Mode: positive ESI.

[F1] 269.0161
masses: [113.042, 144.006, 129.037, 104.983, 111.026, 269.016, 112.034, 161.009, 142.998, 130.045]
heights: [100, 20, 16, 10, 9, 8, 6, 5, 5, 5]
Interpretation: Tentative formulas, best first: C8H13O6S2+ 0.22; C9H9N4O2S2+ 0.17. Eluted at 10.2 min.

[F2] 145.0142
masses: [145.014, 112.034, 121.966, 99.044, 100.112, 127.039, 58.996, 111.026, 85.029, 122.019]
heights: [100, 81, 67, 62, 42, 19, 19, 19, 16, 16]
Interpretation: Tentative composition C6H9S2+. The call may need more than this one scan. Much of the strong signal is not assigned to this ion. Eluted at 10.8 min.

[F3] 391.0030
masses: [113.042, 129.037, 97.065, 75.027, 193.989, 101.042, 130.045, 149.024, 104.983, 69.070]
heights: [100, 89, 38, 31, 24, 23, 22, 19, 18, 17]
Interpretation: By mass alone: 97.065 C6H9O+, 69.070 C5H9+. Tentative formulas, best first: C14H12N2NaO6S2+ 0.19. Eluted at 10.7 min.

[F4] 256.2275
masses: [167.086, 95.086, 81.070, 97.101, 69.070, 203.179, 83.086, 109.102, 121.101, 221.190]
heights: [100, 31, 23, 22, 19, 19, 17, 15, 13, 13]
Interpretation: Tentative composition C15H30NO2+. The call may need more than this one scan. Estimated probability 0.72. Eluted at 10.3 min.
Peak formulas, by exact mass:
- m/z 69.070 C5H9+
- m/z 81.070 C6H9+
- m/z 83.086 C6H11+
- m/z 95.086 C7H11+
- m/z 97.101 C7H13+
- m/z 109.102 C8H13+
- m/z 121.101 C9H13+
- m/z 203.179 C15H23+
- m/z 221.190 C15H25O+

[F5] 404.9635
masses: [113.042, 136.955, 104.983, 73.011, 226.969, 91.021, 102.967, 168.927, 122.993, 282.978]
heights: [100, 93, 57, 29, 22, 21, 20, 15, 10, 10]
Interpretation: Unassigned. Eluted at 10.9 min.

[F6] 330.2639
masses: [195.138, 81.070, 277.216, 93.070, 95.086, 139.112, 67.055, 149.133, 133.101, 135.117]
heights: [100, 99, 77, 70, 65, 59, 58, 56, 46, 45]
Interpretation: C18H36NO4+; most likely C18H32O4 as [M+NH4]+. No structure assigned. Estimated probability 0.91. Eluted at 10.3 min.
Peak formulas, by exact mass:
- m/z 67.055 C5H7+
- m/z 81.070 C6H9+
- m/z 93.070 C7H9+
- m/z 95.086 C7H11+
- m/z 133.101 C10H13+
- m/z 135.117 C10H15+
- m/z 139.112 C9H15O+
- m/z 149.133 C11H17+
- m/z 277.216 C18H29O2+

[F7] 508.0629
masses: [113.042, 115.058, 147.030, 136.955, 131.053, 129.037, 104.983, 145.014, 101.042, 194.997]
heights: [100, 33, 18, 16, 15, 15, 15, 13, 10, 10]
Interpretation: Unassigned. Eluted at 11.2 min.

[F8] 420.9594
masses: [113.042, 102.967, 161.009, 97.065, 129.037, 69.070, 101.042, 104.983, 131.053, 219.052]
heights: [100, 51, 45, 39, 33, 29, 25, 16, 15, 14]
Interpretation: By mass alone: 97.065 C6H9O+, 69.070 C5H9+. Eluted at 10.9 min.

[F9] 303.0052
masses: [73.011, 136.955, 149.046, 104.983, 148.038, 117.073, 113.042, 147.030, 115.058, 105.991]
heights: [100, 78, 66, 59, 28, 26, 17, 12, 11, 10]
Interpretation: No confident match or formula. Eluted at 11.0 min.

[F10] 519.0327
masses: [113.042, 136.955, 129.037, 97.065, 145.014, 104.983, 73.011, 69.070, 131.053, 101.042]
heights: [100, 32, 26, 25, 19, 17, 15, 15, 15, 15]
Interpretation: By mass alone: 145.014 C5H5O5+, 97.065 C6H9O+, 69.070 C5H9+. Eluted at 11.0 min.

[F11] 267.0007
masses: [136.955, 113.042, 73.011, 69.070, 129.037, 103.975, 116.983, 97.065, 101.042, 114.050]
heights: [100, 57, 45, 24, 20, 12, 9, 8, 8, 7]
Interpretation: Not annotated. Eluted at 10.5 min.

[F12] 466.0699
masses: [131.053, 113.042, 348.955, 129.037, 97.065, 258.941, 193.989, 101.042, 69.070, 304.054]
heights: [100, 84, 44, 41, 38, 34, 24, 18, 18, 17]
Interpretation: By mass alone: 97.065 C6H9O+, 69.070 C5H9+. Eluted at 10.6 min.

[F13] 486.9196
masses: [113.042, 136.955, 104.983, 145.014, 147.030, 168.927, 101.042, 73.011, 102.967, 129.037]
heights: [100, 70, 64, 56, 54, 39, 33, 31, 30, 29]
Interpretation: Unassigned. Eluted at 11.0 min.

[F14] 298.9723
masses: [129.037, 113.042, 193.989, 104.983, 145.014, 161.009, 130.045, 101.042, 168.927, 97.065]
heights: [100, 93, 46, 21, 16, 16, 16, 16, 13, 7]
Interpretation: By mass alone: 97.065 C6H9O+. Eluted at 10.5 min.

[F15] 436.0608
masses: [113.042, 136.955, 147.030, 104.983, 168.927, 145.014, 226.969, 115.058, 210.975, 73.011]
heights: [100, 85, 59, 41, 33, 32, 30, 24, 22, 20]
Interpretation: No confident match or formula. Eluted at 10.2 min.

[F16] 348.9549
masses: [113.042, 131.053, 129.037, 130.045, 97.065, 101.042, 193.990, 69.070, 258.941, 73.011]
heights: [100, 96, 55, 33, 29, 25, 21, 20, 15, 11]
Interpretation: By mass alone: 97.065 C6H9O+, 69.070 C5H9+. Eluted at 10.3 min.

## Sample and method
Acquired on: Q Exactive
Extract: methanol-water 1:1
Method: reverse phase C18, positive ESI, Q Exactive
Material: Onions
Project: Burger ingredients common human diet
Keywords: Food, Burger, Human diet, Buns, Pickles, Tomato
